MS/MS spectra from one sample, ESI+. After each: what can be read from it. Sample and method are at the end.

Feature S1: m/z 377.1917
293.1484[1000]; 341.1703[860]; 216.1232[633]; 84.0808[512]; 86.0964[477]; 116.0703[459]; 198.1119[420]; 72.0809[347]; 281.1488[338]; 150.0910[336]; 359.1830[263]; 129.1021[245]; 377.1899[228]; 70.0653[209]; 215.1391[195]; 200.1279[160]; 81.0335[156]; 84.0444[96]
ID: Ion C16H29N2O8+, likely [M+H]+ of C16H28N2O8; structure open. (p = 0.87). RT 26 s.
Peak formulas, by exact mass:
  377.1899 = C16H29N2O8+ precursor
  341.1703 = C16H25N2O6+ loss of 2 H2O
  293.1484 = C15H21N2O4+ loss of CH8O4
  281.1488 = C14H21N2O4+ loss of C2H8O4
  216.1232 = C10H18NO4+
  215.1391 = C10H19N2O3+
  200.1279 = C10H18NO3+
  198.1119 = C10H16NO3+
  150.0910 = C9H12NO+
  129.1021 = C6H13N2O+
  116.0703 = C5H10NO2+
  86.0964 = C5H12N+
  84.0808 = C5H10N+
  84.0444 = C4H6NO+
  81.0335 = C5H5O+
  72.0809 = C4H10N+
  70.0653 = C4H8N+
Chance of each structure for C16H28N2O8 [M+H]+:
  CC(C)C(NCC(=O)C(O)C(O)C(O)CO)C(=O)N1CCCC1C(=O)O (in silico) (9%)
  CC(C)C(NCC1(O)OC(CO)C(O)C1O)C(=O)N1CCCC1C(=O)O (in silico) (5%)
  other (86%)

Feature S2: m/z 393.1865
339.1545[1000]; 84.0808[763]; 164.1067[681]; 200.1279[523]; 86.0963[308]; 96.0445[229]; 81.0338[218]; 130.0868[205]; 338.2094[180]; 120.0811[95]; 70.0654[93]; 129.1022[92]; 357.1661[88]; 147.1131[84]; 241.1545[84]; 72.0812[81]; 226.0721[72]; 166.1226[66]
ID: Ion C16H29N2O9+, likely [M+H]+ of C16H28N2O9; structure open. (p = 0.73). RT 27 s.
Peak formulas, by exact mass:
  357.1661 = C16H25N2O7+ loss of 2 H2O
  339.1545 = C16H23N2O6+ loss of 3 H2O
  241.1545 = C12H21N2O3+
  200.1279 = C10H18NO3+
  166.1226 = C10H16NO+
  164.1067 = C10H14NO+
  147.1131 = C6H15N2O2+
  130.0868 = C6H12NO2+
  129.1022 = C6H13N2O+
  120.0811 = C8H10N+
  96.0445 = C5H6NO+
  86.0963 = C5H12N+
  84.0808 = C5H10N+
  81.0338 = C5H5O+
  72.0812 = C4H10N+
  70.0654 = C4H8N+

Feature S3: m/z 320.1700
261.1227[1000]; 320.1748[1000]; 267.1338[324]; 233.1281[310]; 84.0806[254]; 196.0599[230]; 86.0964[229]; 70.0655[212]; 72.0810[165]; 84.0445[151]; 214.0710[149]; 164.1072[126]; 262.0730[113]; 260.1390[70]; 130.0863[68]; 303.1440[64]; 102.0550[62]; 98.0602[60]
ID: Small ions: 164.1072 C10H14NO+, 130.0863 C6H12NO2+, 102.0550 C4H8NO2+, 98.0602 C5H8NO+, 86.0964 C5H12N+, 84.0806 C5H10N+, 84.0445 C4H6NO+, 72.0810 C4H10N+, 70.0655 C4H8N+. Often a marker: 86.0964 (leucine or isoleucine immonium), 84.0806 (lysine or pipecolate immonium), 84.0445 (glutamate or glutamine fragment); isomers are possible. RT 27 s.

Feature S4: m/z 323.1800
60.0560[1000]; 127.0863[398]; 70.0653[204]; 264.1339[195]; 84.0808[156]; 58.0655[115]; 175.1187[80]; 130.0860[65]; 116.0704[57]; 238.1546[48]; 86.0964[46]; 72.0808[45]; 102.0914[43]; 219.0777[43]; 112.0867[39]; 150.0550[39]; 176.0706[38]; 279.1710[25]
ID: Small ions: 130.0860 C6H12NO2+, 127.0863 C6H11N2O+, 116.0704 C5H10NO2+, 84.0808 C5H10N+, 70.0653 C4H8N+, 58.0655 C3H8N+. Often a marker: 84.0808 (lysine or pipecolate immonium), 70.0653 (proline immonium); isomers are possible. RT 26 s.

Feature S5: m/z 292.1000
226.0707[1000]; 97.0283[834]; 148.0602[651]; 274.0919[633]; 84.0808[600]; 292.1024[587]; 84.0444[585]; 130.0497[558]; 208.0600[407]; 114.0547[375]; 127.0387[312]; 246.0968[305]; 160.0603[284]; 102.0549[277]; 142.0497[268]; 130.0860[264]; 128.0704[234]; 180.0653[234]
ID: Best ion formula, uncertain: C11H18NO8+. (p = 0.80). RT 19 s.
Peak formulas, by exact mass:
  292.1024 = C11H18NO8+ precursor
  274.0919 = C11H16NO7+ loss of H2O
  246.0968 = C10H16NO6+ loss of CH2O2
  226.0707 = C10H12NO5+ loss of CH6O3
  208.0600 = C10H10NO4+ loss of CH8O4
  180.0653 = C9H10NO3+
  160.0603 = C6H10NO4+
  148.0602 = C5H10NO4+
  142.0497 = C6H8NO3+
  130.0860 = C6H12NO2+
  130.0497 = C5H8NO3+
  128.0704 = C6H10NO2+
  127.0387 = C6H7O3+
  114.0547 = C5H8NO2+
  102.0549 = C4H8NO2+
  97.0283 = C5H5O2+
  84.0808 = C5H10N+
  84.0444 = C4H6NO+

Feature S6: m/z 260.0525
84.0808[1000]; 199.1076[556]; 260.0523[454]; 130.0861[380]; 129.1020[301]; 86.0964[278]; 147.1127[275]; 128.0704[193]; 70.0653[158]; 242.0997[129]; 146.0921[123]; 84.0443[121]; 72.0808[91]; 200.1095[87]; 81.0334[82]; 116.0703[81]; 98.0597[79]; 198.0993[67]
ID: Best ion formula, uncertain: C6H15NO8P+. This spectrum alone may not be enough to confirm it. (p = 0.77). RT 16 s.
Peak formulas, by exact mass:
  260.0523 = C6H15NO8P+ precursor
  130.0861 = C6H12NO2+
  128.0704 = C6H10NO2+
  116.0703 = C5H10NO2+
  98.0597 = C5H8NO+
  86.0964 = C5H12N+
  84.0808 = C5H10N+
  84.0443 = C4H6NO+
  81.0334 = C5H5O+
  72.0808 = C4H10N+
  70.0653 = C4H8N+
Chance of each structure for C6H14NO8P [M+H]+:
  glycero-3-phosphoserine, NC(COP(=O)(O)OCC(O)CO)C(=O)O (52%)
  NC(COP(=O)(O)OC(CO)CO)C(=O)O (3%)
  other (45%)

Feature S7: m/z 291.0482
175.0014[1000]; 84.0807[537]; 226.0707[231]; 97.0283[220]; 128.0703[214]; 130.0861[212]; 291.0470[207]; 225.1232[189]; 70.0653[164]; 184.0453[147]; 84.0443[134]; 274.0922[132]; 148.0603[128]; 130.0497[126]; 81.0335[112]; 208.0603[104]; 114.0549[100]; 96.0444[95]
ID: Best ion formula, uncertain: C10H12KN4O4+. This ion alone may not settle the call. (p = 0.68). RT 17 s.
Peak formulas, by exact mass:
  291.0470 = C10H12KN4O4+ precursor
  148.0603 = C5H10NO4+
  130.0497 = C5H8NO3+
  128.0703 = C6H10NO2+
  114.0549 = C5H8NO2+
  97.0283 = C5H5O2+
  96.0444 = C5H6NO+
  84.0807 = C5H10N+
  84.0443 = C4H6NO+
  81.0335 = C5H5O+
  70.0653 = C4H8N+

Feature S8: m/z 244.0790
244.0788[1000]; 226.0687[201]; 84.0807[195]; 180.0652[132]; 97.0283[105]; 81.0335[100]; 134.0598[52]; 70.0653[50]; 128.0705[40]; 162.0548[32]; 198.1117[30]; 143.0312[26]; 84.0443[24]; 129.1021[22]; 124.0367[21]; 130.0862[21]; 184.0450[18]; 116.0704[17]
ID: Ion C8H15NNaO6+, likely [M+Na]+ of C8H15NO6; structure open. (p = 0.84). RT 16 s.
Peak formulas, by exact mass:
  244.0788 = C8H15NNaO6+ precursor
  226.0687 = C8H13NNaO5+ loss of H2O
  143.0312 = C4H8NaO4+
  134.0598 = C8H8NO+
  130.0862 = C6H12NO2+
  128.0705 = C6H10NO2+
  124.0367 = C4H7NNaO2+
  116.0704 = C5H10NO2+
  97.0283 = C5H5O2+
  84.0807 = C5H10N+
  84.0443 = C4H6NO+
  81.0335 = C5H5O+
  70.0653 = C4H8N+
Chance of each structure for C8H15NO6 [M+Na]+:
  N-acetylglucosamine, CC(=O)NC1C(O)OC(CO)C(O)C1O (28%)
  N-Acetyl-D-Mannosamine, CC(=O)NC(C=O)C(O)C(O)C(O)CO (7%)
  other (65%)

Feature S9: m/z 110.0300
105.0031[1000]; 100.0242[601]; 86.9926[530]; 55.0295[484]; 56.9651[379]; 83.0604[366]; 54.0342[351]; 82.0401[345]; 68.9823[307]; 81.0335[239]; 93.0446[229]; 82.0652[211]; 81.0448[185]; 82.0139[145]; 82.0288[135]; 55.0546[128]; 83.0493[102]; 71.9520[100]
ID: Not annotated. RT 24 s.

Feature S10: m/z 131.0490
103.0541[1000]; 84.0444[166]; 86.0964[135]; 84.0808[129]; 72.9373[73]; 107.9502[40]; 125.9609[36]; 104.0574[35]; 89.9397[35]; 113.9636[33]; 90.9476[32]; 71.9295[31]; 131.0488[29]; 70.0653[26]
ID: Precursor loses CO to 103.0541. Small ions: 103.0541 C8H7+, 84.0808 C5H10N+. RT 30 s.

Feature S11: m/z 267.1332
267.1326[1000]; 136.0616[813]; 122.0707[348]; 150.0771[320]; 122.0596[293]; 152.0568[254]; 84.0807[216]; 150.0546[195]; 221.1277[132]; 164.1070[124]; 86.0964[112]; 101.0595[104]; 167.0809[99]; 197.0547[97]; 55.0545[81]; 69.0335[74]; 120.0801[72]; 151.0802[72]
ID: Best ion formula, uncertain: C13H19N2O4+. This scan alone may not settle the call. RT 25 s.

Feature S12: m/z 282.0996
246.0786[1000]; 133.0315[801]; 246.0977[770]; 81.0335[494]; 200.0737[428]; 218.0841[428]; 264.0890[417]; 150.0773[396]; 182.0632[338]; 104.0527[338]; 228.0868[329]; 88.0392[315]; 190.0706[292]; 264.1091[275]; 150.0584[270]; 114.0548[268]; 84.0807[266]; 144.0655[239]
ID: Best ion formula, uncertain: C10H20NO6S+. (p = 0.59). RT 21 s.
Peak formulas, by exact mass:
  264.0890 = C10H18NO5S+ loss of H2O
  246.0977 = C10H16NO6+ loss of H4S
  246.0786 = C10H16NO4S+ loss of 2 H2O
  228.0868 = C10H14NO5+ loss of H6OS
  218.0841 = C9H16NO3S+ loss of CH2O2 + H2O
  200.0737 = C9H14NO2S+ loss of CH6O4
  190.0706 = C7H12NO5+ loss of C3H8OS
  182.0632 = C9H12NOS+
  150.0584 = C5H12NO2S+
  144.0655 = C6H10NO3+
  133.0315 = C5H9O2S+
  114.0548 = C5H8NO2+
  104.0527 = C4H10NS+
  88.0392 = C3H6NO2+
  84.0807 = C5H10N+
  81.0335 = C5H5O+

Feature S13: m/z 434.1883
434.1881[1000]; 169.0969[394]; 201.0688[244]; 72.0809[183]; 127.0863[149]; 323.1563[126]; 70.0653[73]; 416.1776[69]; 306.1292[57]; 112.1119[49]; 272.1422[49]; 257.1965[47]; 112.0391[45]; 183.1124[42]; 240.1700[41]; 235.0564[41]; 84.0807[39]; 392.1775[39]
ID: Ion C17H32N5O4S2+, likely [M+H]+ of C17H31N5O4S2; structure open. Likely class: Carboxylic acids and derivatives. (p = 0.87). RT 24 s.
Peak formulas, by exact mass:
  434.1881 = C17H32N5O4S2+ precursor
  416.1776 = C17H30N5O3S2+ loss of H2O
  392.1775 = C15H30N5O3S2+ loss of C2H2O
  323.1563 = C12H27N4O2S2+
  306.1292 = C12H24N3O2S2+
  272.1422 = C12H22N3O2S+
  257.1965 = C12H25N4O2+
  240.1700 = C12H22N3O2+
  183.1124 = C9H15N2O2+
  169.0969 = C8H13N2O2+
  127.0863 = C6H11N2O+
  112.1119 = C7H14N+
  112.0391 = C5H6NO2+
  84.0807 = C5H10N+
  72.0809 = C4H10N+
  70.0653 = C4H8N+

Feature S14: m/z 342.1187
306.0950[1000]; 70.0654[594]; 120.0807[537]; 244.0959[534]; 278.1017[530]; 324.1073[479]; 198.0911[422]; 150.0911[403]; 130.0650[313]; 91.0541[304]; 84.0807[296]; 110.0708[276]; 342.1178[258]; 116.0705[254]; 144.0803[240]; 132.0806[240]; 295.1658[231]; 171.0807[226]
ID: Ion C15H20NO8+, likely [M+H]+ of C15H19NO8; structure open. (p = 0.94). RT 28 s.
Peak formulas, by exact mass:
  342.1178 = C15H20NO8+ precursor
  324.1073 = C15H18NO7+ loss of H2O
  278.1017 = C14H16NO5+ loss of CH2O2 + H2O
  244.0959 = C14H14NO3+ loss of CH6O5
  198.0911 = C13H12NO+
  171.0807 = C12H11O+
  150.0911 = C9H12NO+
  144.0803 = C10H10N+
  132.0806 = C9H10N+
  130.0650 = C9H8N+
  120.0807 = C8H10N+
  116.0705 = C5H10NO2+
  91.0541 = C7H7+
  84.0807 = C5H10N+
  70.0654 = C4H8N+
Chance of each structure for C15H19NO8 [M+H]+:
  O=C(O)C(Cc1ccccc1)NC(=O)C1OC(O)C(O)C(O)C1O (in silico) (15%)
  O=CC(O)C(O)C(O)C(O)C(=O)NC(Cc1ccccc1)C(=O)O (in silico) (3%)
  other (82%)

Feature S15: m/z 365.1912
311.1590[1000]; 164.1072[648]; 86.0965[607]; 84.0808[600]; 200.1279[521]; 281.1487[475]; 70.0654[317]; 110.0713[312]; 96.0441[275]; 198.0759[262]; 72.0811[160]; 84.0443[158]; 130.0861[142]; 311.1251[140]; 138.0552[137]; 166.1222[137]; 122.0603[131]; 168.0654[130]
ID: Best ion formula, uncertain: C15H29N2O8+. (p = 0.50). RT 26 s.
Peak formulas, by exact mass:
  311.1590 = C15H23N2O5+ loss of 3 H2O
  281.1487 = C14H21N2O4+ loss of CH8O4
  200.1279 = C10H18NO3+
  198.0759 = C9H12NO4+
  168.0654 = C8H10NO3+
  166.1222 = C10H16NO+
  164.1072 = C10H14NO+
  138.0552 = C7H8NO2+
  130.0861 = C6H12NO2+
  122.0603 = C7H8NO+
  96.0441 = C5H6NO+
  86.0965 = C5H12N+
  84.0808 = C5H10N+
  84.0443 = C4H6NO+
  72.0811 = C4H10N+
  70.0654 = C4H8N+

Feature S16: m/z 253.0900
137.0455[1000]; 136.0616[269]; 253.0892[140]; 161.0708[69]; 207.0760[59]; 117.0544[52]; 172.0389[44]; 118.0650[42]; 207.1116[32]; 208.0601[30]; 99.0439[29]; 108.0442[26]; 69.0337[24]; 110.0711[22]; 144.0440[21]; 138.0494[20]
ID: Ion C10H13N4O4+, likely [M+H]+ of C10H12N4O4; structure open. (p = 0.75). RT 23 s.
Peak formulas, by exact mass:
  161.0708 = C9H9N2O+ loss of CH4N2O3
  137.0455 = C5H5N4O+
  118.0650 = C8H8N+
  117.0544 = C5H9O3+
Chance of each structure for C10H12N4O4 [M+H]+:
  Deoxyinosine, O=c1[nH]cnc2c1ncn2C1CC(O)C(CO)O1 (20%)
  O=c1[nH]cnc2c1ncn2C1OC(CO)CC1O (3%)
  other (77%)

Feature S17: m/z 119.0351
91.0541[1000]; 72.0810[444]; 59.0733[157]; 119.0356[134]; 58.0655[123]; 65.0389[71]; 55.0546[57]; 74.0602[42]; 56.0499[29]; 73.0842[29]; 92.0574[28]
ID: The ion is C5H3N4+. This ion alone may not settle the call. RT 21 s.

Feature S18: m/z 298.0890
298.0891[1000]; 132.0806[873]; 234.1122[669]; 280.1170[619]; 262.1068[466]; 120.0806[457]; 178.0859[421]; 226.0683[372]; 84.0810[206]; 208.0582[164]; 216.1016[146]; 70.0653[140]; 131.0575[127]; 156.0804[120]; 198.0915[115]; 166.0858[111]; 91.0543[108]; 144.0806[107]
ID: Best ion formula, uncertain: C11H17NNaO7+. (p = 0.65). RT 29 s.
Peak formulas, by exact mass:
  298.0891 = C11H17NNaO7+ precursor
  226.0683 = C8H13NNaO5+ loss of C3H4O2
  208.0582 = C8H11NNaO4+ loss of C3H6O3
  178.0859 = C10H12NO2+
  166.0858 = C9H12NO2+
  156.0804 = C11H10N+
  144.0806 = C10H10N+
  132.0806 = C9H10N+
  120.0806 = C8H10N+
  91.0543 = C7H7+
  84.0810 = C5H10N+
  70.0653 = C4H8N+
Chance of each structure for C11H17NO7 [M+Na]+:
  CC(O)=NC1C2OCC(O2)C(O)C1OC(C)C(=O)O (30%)
  other (70%)

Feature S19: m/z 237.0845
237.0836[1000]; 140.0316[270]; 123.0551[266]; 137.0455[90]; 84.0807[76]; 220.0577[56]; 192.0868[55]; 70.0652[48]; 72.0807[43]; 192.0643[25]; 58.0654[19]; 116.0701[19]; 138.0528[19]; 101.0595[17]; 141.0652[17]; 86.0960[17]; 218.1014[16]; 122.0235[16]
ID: Best ion formula, uncertain: C9H14N2NaO4+. (p = 0.74). RT 27 s.
Peak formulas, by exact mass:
  237.0836 = C9H14N2NaO4+ precursor
  220.0577 = C9H11NNaO4+ loss of NH3
  141.0652 = C6H9N2O2+ loss of C3H5NaO2
  140.0316 = C4H7NNaO3+ loss of C5H7NO
  138.0528 = C5H9NNaO2+ loss of C4H5NO2
  123.0551 = C6H7N2O+
  122.0235 = C6H4NO2+
  116.0701 = C5H10NO2+
  101.0595 = C5H9O2+
  86.0960 = C5H12N+
  84.0807 = C5H10N+
  72.0807 = C4H10N+
  70.0652 = C4H8N+
  58.0654 = C3H8N+

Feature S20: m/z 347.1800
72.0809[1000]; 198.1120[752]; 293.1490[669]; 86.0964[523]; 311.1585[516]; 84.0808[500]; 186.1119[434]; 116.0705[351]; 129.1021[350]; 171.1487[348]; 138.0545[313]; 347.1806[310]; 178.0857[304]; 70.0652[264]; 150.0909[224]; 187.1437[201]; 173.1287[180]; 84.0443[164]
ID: Best ion formula, uncertain: C15H27N2O7+. This scan alone may not settle the call. (p = 0.73). RT 26 s.
Peak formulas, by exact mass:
  347.1806 = C15H27N2O7+ precursor
  311.1585 = C15H23N2O5+ loss of 2 H2O
  293.1490 = C15H21N2O4+ loss of 3 H2O
  198.1120 = C10H16NO3+
  187.1437 = C9H19N2O2+
  186.1119 = C9H16NO3+
  178.0857 = C10H12NO2+
  173.1287 = C8H17N2O2+
  171.1487 = C9H19N2O+
  150.0909 = C9H12NO+
  138.0545 = C7H8NO2+
  129.1021 = C6H13N2O+
  116.0705 = C5H10NO2+
  86.0964 = C5H12N+
  84.0808 = C5H10N+
  84.0443 = C4H6NO+
  72.0809 = C4H10N+
  70.0652 = C4H8N+

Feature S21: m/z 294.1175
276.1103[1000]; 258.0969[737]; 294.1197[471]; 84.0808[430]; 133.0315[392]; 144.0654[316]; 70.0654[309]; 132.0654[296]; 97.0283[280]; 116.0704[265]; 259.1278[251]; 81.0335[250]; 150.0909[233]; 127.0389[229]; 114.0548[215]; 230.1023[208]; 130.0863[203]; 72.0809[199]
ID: Best ion formula, uncertain: C11H20NO8+. (p = 0.84). RT 18 s.
Peak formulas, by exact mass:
  294.1197 = C11H20NO8+ precursor
  258.0969 = C11H16NO6+ loss of 2 H2O
  230.1023 = C10H16NO5+ loss of CH2O2 + H2O
  150.0909 = C9H12NO+
  144.0654 = C6H10NO3+
  132.0654 = C5H10NO3+
  130.0863 = C6H12NO2+
  127.0389 = C6H7O3+
  116.0704 = C5H10NO2+
  114.0548 = C5H8NO2+
  97.0283 = C5H5O2+
  84.0808 = C5H10N+
  81.0335 = C5H5O+
  72.0809 = C4H10N+
  70.0654 = C4H8N+
Chance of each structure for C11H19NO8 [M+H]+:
  N-Acetylmuramic acid, CC(=O)NC(C=O)C(OC(C)C(=O)O)C(O)C(O)CO (30%)
  O=C(O)C1CCCN1C(=O)C(O)C(O)C(O)C(O)CO (4%)
  other (66%)

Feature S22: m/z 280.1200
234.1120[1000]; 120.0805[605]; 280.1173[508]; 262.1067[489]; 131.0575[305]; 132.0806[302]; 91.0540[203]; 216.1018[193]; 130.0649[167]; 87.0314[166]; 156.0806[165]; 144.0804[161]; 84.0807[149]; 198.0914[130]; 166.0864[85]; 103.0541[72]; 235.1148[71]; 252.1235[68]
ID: Likely metal adduct ion. (p = 0.55). RT 29 s.

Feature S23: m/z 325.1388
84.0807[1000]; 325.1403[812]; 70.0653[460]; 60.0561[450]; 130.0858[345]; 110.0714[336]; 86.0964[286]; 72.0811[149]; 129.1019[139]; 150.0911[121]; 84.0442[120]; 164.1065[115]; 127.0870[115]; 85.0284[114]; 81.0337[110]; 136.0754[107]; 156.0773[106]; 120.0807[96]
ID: Best ion formula, uncertain: C15H21N2O6+. This scan alone may not settle the call. (p = 0.75). RT 29 s.
Peak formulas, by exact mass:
  325.1403 = C15H21N2O6+ precursor
  164.1065 = C10H14NO+
  150.0911 = C9H12NO+
  136.0754 = C8H10NO+
  130.0858 = C6H12NO2+
  129.1019 = C6H13N2O+
  127.0870 = C6H11N2O+
  120.0807 = C8H10N+
  86.0964 = C5H12N+
  85.0284 = C4H5O2+
  84.0807 = C5H10N+
  84.0442 = C4H6NO+
  81.0337 = C5H5O+
  72.0811 = C4H10N+
  70.0653 = C4H8N+

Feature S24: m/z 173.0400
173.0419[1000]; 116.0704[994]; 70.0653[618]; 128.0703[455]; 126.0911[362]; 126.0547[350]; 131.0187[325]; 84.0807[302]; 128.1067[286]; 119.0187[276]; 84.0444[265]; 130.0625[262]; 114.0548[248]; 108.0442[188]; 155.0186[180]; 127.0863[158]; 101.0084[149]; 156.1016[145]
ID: Small ions: 70.0653 C4H8N+. Often a marker: 70.0653 (proline immonium); isomers are possible. RT 16 s.

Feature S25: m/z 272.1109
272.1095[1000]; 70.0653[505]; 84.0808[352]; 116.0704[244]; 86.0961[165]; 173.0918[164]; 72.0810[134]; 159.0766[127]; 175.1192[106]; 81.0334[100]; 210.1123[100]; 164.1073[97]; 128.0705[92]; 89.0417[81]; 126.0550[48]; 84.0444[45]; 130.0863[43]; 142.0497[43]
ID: Best ion formula, uncertain: C10H19NNaO6+. This ion alone may not settle the call. (p = 0.81). RT 26 s.
Peak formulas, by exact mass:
  272.1095 = C10H19NNaO6+ precursor
  142.0497 = C6H8NO3+
  130.0863 = C6H12NO2+
  128.0705 = C6H10NO2+
  126.0550 = C6H8NO2+
  116.0704 = C5H10NO2+
  86.0961 = C5H12N+
  84.0808 = C5H10N+
  84.0444 = C4H6NO+
  81.0334 = C5H5O+
  72.0810 = C4H10N+
  70.0653 = C4H8N+

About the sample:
Species: Mus musculus
Instrument: Q Exactive
Strain: C57BL/6N
Sleep: sleep deprivation
Treatment: MV
Latitude and longitude as deposited: 42.06 N, 87.67 W
Method: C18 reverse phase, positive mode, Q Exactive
Time: necropsy
Extract: methanol-water (1:1)
Material: stool
Title: ONR Primary - Stool
